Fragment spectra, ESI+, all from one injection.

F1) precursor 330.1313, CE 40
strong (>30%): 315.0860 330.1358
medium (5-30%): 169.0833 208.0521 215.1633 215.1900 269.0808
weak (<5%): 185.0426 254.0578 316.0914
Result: No confident match or formula. Elutes at 5.8 min.

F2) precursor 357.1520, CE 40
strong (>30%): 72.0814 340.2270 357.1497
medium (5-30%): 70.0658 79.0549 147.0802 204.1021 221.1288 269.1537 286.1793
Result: By mass alone: 79.0549 C6H7+, 72.0814 C4H10N+, 70.0658 C4H8N+. Commonly read as 70.0658 (proline immonium), though other structures fit. The spectrum may be mixed. Elutes at 5.8 min.

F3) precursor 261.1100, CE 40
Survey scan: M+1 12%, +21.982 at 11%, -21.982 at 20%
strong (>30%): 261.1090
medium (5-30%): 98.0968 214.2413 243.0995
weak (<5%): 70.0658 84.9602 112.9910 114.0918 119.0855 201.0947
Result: Ion formula C13H18NaO4+; adduct and structure open. Another ion of the same compound would help confirm this. Elutes at 5.8 min.

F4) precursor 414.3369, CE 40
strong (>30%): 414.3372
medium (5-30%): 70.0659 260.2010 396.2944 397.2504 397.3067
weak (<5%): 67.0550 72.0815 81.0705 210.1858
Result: Tentative composition C27H44NO2+. The spectrum may be mixed. Elutes at 5.8 min.
Peaks:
- 67.0550: C5H7+
- 70.0659: C4H8N+
- 72.0815: C4H10N+
- 81.0705: C6H9+
- 210.1858: C13H24NO+
- 260.2010: C17H26NO+
- 414.3372: C27H44NO2+ (precursor)

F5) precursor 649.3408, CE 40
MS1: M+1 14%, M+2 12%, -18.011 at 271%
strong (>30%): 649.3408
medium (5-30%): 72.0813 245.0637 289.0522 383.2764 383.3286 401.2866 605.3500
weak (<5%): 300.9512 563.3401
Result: Precursor loses C3H2O3 to 563.3401. By mass alone: 72.0813 C4H10N+. Elutes at 5.8 min.

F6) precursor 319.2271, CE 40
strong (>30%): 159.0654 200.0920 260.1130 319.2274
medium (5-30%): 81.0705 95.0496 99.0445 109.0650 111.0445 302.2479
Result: Ion formula C20H31O3+; adduct and structure open. The spectrum may be mixed. Elutes at 5.8 min.

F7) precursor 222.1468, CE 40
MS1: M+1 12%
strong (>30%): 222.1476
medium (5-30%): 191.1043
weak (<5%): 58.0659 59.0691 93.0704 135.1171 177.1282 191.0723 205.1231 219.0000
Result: Tentative composition C11H21NNaO2+. Elutes at 5.8 min.
Peaks:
- 58.0659: C3H8N+
- 191.1043: C10H16NaO2+
- 222.1476: C11H21NNaO2+ (precursor)

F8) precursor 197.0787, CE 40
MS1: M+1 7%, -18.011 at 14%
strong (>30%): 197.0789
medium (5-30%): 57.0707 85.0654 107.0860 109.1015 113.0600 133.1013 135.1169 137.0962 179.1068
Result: Tentative composition C8H14NaO4+. Elutes at 5.8 min.
Peaks:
- 57.0707: C4H9+
- 85.0654: C5H9O+
- 113.0600: C6H9O2+
- 197.0789: C8H14NaO4+ (precursor)

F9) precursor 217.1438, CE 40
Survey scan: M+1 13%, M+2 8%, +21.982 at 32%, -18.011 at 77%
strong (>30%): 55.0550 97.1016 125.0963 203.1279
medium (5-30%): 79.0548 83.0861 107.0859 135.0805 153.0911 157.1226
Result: [M+H]+ of C11H20O4; best candidate, uncertain: Dimethyl azelate, COC(=O)CCCCCCCC(=O)OC. Class: Fatty Acyls. Elutes at 5.8 min.
Candidates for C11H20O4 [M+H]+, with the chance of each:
- Dimethyl azelate, COC(=O)CCCCCCCC(=O)OC, p=0.70
- 10-Methoxy-10-oxodecanoic acid, COC(=O)CCCCCCCCC(=O)O, p=0.04
- none of these, p=0.26
Peaks:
- 55.0550: C4H7+
- 79.0548: C6H7+
- 83.0861: C6H11+
- 97.1016: C7H13+
- 107.0859: C8H11+
- 125.0963: C8H13O+
- 135.0805: C9H11O+
- 153.0911: C9H13O2+
- 157.1226: C9H17O2+
- 203.1279: C10H19O4+

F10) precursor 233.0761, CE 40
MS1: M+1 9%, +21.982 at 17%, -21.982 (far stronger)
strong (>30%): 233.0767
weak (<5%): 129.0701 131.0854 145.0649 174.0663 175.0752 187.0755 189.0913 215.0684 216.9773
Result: By mass alone: 131.0854 C10H11+, 129.0701 C10H9+. Elutes at 5.8 min.

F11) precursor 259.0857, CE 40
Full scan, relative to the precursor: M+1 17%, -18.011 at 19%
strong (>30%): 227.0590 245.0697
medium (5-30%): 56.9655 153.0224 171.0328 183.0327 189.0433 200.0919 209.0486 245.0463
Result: Likely metal adduct ion. Elutes at 5.8 min.

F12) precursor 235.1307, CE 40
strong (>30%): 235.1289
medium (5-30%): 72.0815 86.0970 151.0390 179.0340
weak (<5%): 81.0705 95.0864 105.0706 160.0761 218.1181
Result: By mass alone: 95.0864 C7H11+, 86.0970 C5H12N+, 81.0705 C6H9+, 72.0815 C4H10N+. Commonly read as 86.0970 (leucine or isoleucine immonium), though other structures fit. The spectrum may be mixed. Elutes at 5.8 min.

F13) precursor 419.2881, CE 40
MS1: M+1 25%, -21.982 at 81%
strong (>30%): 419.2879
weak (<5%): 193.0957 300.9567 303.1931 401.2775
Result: Tentative composition C22H40N2NaO4+. Elutes at 5.8 min.
Peaks:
- 193.0957: C8H14N2NaO2+
- 303.1931: C17H28NaO3+
- 401.2775: C22H38N2NaO3+
- 419.2879: C22H40N2NaO4+ (precursor)

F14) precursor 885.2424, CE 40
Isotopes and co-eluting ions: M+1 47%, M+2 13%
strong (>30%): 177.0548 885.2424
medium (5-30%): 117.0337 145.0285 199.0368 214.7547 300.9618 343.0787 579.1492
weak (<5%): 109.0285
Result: [M+Na]+ of C40H46O21; a weak lead is COc1cc(C=CC(=O)OCC2OC(COC(C)=O)(OC3OC(COC(C)=O)C(OC(C)=O)C(O)C3OC(C)=O)C(OC(=O)C=Cc3ccc(O)c(OC)c3)C2O)ccc1O or something close to it. Class: Carboxylic acids and derivatives. Elutes at 5.8 min.
Candidates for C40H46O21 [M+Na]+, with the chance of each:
- COc1cc(C=CC(=O)OCC2OC(COC(C)=O)(OC3OC(COC(C)=O)C(OC(C)=O)C(O)C3OC(C)=O)C(OC(=O)C=Cc3ccc(O)c(OC)c3)C2O)ccc1O, p=0.52
- COc1cc(C=CC(=O)OCC2OC(COC(C)=O)(OC3OC(COC(C)=O)C(OC(C)=O)C(OC(C)=O)C3O)C(OC(=O)C=Cc3ccc(O)c(OC)c3)C2O)ccc1O, p=0.10
- COc1cc(C=CC(=O)OCC2OC(COC(C)=O)(OC3OC(COC(C)=O)C(O)C(OC(C)=O)C3OC(C)=O)C(OC(=O)C=Cc3ccc(O)c(OC)c3)C2O)ccc1O, p=0.08
- COc1cc(C=CC(=O)OCC2OC(CO)(OC3OC(COC(C)=O)C(OC(C)=O)C(OC(C)=O)C3OC(C)=O)C(OC(=O)C=Cc3ccc(O)c(OC)c3)C2O)ccc1O, p=0.05
- none of these, p=0.25
Peaks:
- 109.0285: C6H5O2+
- 117.0337: C8H5O+
- 145.0285: C9H5O2+
- 177.0548: C10H9O3+
- 199.0368: C10H8NaO3+
- 343.0787: C16H16NaO7+
- 885.2424: C40H46NaO21+ (precursor)

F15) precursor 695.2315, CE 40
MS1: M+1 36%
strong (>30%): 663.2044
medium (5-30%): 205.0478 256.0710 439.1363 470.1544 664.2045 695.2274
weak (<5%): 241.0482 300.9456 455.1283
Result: Likely formula C34H40O14 ([M+Na]+, ion C34H40NaO14+). Class: Furanoid lignans. Elutes at 5.8 min.
Peaks:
- 205.0478: C9H10NaO4+
- 439.1363: C22H24NaO8+
- 470.1544: C23H27NaO9+•
- 663.2044: C33H36NaO13+
- 695.2274: C34H40NaO14+ (precursor)

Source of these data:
Organism: Triticum aestivum
Mass spectrometer: Thermo Q Exactive HF-X Orbitrap
Extract: 80% methanol
Strain: Zhoumai 22
Method: positive polarity, C18
Material: grain
Sample: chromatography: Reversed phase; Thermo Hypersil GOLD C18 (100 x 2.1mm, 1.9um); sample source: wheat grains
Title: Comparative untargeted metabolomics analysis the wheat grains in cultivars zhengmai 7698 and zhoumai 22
